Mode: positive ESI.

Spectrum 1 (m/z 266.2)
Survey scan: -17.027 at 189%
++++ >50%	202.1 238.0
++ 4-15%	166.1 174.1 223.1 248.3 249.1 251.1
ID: Tentative composition C13H32NO4+. The call may need more than this one scan. Eluted at 566 s. Collision energy 35.

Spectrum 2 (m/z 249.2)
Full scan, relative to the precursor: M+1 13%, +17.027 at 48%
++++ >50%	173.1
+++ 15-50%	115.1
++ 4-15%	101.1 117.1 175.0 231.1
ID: Tentative composition C13H29O4+. The call may need more than this one scan. Eluted at 568 s. Collision energy 35.

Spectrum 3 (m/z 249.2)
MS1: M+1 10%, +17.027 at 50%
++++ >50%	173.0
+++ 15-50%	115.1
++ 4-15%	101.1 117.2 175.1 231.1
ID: Tentative composition C13H29O4+. The call may need more than this one scan. Eluted at 569 s. Collision energy 35.

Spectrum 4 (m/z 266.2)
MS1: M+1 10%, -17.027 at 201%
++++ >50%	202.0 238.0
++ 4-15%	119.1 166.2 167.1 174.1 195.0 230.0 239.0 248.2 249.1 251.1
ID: Tentative composition C13H32NO4+. The call may need more than this one scan. Eluted at 570 s. Collision energy 35.

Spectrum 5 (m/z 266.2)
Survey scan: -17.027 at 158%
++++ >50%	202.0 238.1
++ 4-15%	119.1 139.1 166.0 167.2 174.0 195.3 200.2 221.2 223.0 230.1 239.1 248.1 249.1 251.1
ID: Tentative composition C13H32NO4+. The call may need more than this one scan. Eluted at 571 s. Collision energy 35.

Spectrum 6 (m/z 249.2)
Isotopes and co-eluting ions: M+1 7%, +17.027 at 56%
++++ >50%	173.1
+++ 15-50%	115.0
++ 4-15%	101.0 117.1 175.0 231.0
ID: Tentative composition C13H29O4+. The call may need more than this one scan. Eluted at 573 s. Collision energy 35.

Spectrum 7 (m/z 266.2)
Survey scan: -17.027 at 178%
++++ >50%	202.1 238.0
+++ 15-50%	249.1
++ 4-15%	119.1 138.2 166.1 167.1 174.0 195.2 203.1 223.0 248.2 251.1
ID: Tentative composition C13H32NO4+. The call may need more than this one scan. Eluted at 573 s. Collision energy 35.

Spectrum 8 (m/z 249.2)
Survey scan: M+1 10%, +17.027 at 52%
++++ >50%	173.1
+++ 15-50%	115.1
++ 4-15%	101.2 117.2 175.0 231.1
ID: Tentative composition C13H29O4+. The call may need more than this one scan. Eluted at 575 s. Collision energy 35.

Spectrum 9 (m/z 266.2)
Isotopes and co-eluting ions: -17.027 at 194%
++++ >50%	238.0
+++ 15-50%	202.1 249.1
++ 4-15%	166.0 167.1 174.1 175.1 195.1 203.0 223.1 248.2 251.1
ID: Tentative composition C13H32NO4+. The call may need more than this one scan. Eluted at 575 s. Collision energy 35.

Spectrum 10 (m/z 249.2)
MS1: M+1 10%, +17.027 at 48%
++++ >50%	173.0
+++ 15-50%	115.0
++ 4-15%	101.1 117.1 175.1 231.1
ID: Tentative composition C13H29O4+. The call may need more than this one scan. Eluted at 576 s. Collision energy 35.

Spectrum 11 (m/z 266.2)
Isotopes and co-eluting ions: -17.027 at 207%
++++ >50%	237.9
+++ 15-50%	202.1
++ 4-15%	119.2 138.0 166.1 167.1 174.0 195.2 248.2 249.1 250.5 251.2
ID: Tentative composition C13H32NO4+. The call may need more than this one scan. Eluted at 577 s. Collision energy 35.

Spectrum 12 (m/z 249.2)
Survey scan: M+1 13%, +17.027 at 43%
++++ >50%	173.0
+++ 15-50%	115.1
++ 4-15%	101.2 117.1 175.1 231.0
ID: Tentative composition C13H29O4+. The call may need more than this one scan. Eluted at 578 s. Collision energy 35.

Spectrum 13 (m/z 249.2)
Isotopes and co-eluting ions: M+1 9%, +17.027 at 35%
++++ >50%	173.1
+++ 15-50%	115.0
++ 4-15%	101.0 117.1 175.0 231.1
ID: Tentative composition C13H29O4+. The call may need more than this one scan. Eluted at 580 s. Collision energy 35.

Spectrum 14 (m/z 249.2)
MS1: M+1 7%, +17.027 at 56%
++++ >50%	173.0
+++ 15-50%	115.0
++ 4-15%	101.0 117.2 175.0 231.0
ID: Tentative composition C13H29O4+. The call may need more than this one scan. Eluted at 582 s. Collision energy 35.

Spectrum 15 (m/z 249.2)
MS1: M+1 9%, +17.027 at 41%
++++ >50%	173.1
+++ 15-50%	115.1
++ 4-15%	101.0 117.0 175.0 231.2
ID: Tentative composition C13H29O4+. The call may need more than this one scan. Eluted at 584 s. Collision energy 35.

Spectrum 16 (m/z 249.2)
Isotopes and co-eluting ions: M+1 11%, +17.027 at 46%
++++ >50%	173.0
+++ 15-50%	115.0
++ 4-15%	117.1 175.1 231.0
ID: Tentative composition C13H29O4+. The call may need more than this one scan. Eluted at 586 s. Collision energy 35.

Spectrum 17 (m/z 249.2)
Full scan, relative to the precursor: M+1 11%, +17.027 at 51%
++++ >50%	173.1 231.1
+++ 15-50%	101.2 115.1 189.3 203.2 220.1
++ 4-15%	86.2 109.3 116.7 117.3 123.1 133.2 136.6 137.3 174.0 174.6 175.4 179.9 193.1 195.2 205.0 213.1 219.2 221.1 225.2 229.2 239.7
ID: Tentative composition C13H29O4+. The call may need more than this one scan. Eluted at 587 s. Collision energy 35.

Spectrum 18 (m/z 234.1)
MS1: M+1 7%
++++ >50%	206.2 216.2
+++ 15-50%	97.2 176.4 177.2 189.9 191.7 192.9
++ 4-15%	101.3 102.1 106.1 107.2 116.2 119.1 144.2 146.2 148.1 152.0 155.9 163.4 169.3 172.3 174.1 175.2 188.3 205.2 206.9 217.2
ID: The ion is C8H12NO7+. This ion alone may not settle the call. Eluted at 598 s. Collision energy 35.

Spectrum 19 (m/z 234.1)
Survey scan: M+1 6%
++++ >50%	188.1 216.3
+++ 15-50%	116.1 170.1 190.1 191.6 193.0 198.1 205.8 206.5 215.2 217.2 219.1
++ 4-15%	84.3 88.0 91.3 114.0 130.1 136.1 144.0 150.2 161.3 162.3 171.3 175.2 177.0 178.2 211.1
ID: Tentative composition C8H12NO7+. This ion alone may not settle the call. Eluted at 600 s. Collision energy 35.

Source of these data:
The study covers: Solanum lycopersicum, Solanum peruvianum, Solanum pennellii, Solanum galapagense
Mass spectrometer: LTQ-FT (Thermo Fisher Scientific)
This injection: tissue: fruit; cultivar: Furikoma; organism: Solanum lycopersicum
Project: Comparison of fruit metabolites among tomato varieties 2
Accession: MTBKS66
